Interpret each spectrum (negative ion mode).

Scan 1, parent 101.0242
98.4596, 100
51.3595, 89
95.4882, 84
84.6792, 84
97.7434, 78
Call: Ion formula probably C4H5O3-. A better scan would help confirm this. Some main peaks are unassigned, so the spectrum may be mixed. Retention 966 s. Energy setting: 35.

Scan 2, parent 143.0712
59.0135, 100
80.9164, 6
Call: Ion C7H11O3-, likely [M-H]- of C7H12O3; structure open. A better scan would help confirm this. Estimated probability 0.83. The spectrum may be mixed. Retention 967 s. Energy setting: 35.
Peak assignments: 59.0135 = C2H3O2- loss of C5H8O

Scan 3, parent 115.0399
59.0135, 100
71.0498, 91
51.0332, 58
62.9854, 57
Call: Ion formula probably C5H7O3-. Estimated probability 0.89. The spectrum may be mixed. Retention 968 s. Energy setting: 35.
Peak assignments: 71.0498 = C4H7O- loss of CO2; 59.0135 = C2H3O2- loss of C3H4O
Ranked candidates for C5H8O3 [M-H]-: 5-oxopentanoate, O=CCCCC(=O)O 25%; 2-(1-hydroxycyclopropyl)acetic acid, O=C(O)CC1(O)CC1 4%; 3-Oxopentanoic acid, CCC(=O)CC(=O)O 3%; none of these 68%

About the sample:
Source: Vibrio cholerae
Mass spectrometer: Thermo Fusion Orbitrap
Material: bacterial cells
Strain: N16961 background
Method: hilic neg
Run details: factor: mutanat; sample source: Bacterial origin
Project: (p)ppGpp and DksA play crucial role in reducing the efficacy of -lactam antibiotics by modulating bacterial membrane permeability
